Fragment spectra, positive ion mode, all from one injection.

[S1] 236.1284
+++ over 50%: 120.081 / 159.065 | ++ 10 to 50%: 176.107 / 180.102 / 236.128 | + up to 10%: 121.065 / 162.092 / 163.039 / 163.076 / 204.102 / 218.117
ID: Low-mass fragments fit 120.081 C8H10N+. Elutes at 6.5 min.

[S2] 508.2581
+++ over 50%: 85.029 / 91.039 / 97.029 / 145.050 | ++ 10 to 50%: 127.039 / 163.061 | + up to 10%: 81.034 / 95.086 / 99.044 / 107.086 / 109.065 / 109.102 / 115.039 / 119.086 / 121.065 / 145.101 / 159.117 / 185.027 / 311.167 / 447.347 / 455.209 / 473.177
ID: Low-mass fragments fit 163.061 C6H11O5+, 145.050 C6H9O4+, 127.039 C6H7O3+, 115.039 C5H7O3+, 99.044 C5H7O2+, 97.029 C5H5O2+, 91.039 C3H7O3+, 85.029 C4H5O2+. Elutes at 6.8 min.

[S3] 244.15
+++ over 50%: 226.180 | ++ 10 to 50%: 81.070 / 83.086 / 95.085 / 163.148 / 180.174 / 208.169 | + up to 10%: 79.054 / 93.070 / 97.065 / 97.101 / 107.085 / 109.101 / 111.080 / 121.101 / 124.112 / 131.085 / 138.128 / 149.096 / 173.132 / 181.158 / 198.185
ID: No confident match or formula. Elutes at 7.3 min.

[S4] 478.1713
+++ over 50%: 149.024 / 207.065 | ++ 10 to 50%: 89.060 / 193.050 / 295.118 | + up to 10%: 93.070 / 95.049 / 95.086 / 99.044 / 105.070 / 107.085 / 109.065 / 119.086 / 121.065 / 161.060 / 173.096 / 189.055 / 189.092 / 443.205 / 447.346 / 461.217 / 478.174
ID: Low-mass fragments fit 99.044 C5H7O2+, 89.060 C4H9O2+. Elutes at 7.5 min.

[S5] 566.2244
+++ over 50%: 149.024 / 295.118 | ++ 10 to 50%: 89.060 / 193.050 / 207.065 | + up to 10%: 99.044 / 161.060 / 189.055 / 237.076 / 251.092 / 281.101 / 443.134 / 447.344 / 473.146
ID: Low-mass fragments fit 89.060 C4H9O2+. Elutes at 7.5 min.

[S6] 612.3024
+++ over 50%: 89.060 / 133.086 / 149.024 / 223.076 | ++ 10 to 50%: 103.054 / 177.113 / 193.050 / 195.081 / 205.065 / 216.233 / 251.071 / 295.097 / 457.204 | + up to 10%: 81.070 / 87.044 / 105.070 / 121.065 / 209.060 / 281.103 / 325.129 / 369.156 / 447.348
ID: Low-mass fragments fit 133.086 C6H13O3+, 121.065 C8H9O+, 105.070 C8H9+, 103.054 C8H7+, 89.060 C4H9O2+, 87.044 C4H7O2+, 81.070 C6H9+. Elutes at 7.6 min.

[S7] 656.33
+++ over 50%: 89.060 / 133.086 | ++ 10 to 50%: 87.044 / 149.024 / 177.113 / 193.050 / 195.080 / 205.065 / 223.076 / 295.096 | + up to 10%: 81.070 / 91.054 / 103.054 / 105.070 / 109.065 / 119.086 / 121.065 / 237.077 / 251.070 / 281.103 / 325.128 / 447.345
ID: Low-mass fragments fit 133.086 C6H13O3+, 121.065 C8H9O+, 105.070 C8H9+, 103.054 C8H7+, 89.060 C4H9O2+, 87.044 C4H7O2+. Elutes at 7.7 min.

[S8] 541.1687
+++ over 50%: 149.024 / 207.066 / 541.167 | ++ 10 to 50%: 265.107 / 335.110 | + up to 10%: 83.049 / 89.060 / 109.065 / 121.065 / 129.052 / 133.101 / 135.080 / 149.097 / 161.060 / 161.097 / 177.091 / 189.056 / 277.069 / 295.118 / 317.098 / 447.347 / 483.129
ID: Low-mass fragments fit 89.060 C4H9O2+. Elutes at 8.0 min.

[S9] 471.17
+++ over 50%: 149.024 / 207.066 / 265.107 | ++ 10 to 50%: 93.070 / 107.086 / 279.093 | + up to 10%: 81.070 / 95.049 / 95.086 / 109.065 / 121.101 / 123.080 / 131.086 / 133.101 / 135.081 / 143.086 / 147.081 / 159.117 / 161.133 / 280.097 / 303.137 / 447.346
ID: Low-mass fragments fit 161.133 C12H17+, 159.117 C12H15+, 143.086 C11H11+, 135.081 C9H11O+, 133.101 C10H13+, 131.086 C10H11+, 123.080 C8H11O+, 121.101 C9H13+, 109.065 C7H9O+, 107.086 C8H11+, 95.086 C7H11+, 95.049 C6H7O+, 93.070 C7H9+, 81.070 C6H9+. Elutes at 8.4 min.

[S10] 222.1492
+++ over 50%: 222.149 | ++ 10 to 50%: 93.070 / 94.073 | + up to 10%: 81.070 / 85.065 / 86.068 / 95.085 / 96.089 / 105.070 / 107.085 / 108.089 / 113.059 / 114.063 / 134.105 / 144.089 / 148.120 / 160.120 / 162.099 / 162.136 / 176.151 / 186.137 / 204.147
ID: Low-mass fragments fit 113.059 C6H9O2+, 107.085 C8H11+, 105.070 C8H9+, 95.085 C7H11+, 93.070 C7H9+, 85.065 C5H9O+, 81.070 C6H9+. Elutes at 8.8 min.

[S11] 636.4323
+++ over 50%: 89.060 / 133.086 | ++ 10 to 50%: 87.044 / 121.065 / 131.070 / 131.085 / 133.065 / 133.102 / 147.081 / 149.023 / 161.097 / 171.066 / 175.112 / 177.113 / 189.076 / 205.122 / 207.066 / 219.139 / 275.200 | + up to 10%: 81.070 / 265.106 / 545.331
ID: Low-mass fragments fit 133.102 C10H13+, 133.086 C6H13O3+, 131.085 C10H11+, 131.070 C6H11O3+, 121.065 C8H9O+, 89.060 C4H9O2+, 87.044 C4H7O2+, 81.070 C6H9+. Elutes at 9.0 min.

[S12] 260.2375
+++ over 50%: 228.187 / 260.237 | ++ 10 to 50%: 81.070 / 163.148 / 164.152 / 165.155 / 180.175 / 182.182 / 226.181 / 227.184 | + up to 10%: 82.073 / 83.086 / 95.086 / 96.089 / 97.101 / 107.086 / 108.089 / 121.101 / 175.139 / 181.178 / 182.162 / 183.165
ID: Low-mass fragments fit 163.148 C12H19+, 121.101 C9H13+, 107.086 C8H11+, 97.101 C7H13+, 95.086 C7H11+, 83.086 C6H11+, 81.070 C6H9+. Elutes at 9.1 min.

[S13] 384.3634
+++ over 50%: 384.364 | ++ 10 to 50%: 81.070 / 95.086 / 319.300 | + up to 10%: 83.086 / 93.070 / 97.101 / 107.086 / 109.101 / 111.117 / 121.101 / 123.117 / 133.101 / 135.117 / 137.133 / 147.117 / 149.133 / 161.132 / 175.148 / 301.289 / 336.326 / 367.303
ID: Low-mass fragments fit 161.132 C12H17+, 149.133 C11H17+, 147.117 C11H15+, 137.133 C10H17+, 135.117 C10H15+, 133.101 C10H13+, 123.117 C9H15+, 121.101 C9H13+, 111.117 C8H15+, 109.101 C8H13+, 107.086 C8H11+, 97.101 C7H13+, 95.086 C7H11+, 93.070 C7H9+, 83.086 C6H11+, 81.070 C6H9+. Elutes at 11.9 min.

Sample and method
Source given for the study: environmental samples
Mass spectrometer: Q Exactive
Preparation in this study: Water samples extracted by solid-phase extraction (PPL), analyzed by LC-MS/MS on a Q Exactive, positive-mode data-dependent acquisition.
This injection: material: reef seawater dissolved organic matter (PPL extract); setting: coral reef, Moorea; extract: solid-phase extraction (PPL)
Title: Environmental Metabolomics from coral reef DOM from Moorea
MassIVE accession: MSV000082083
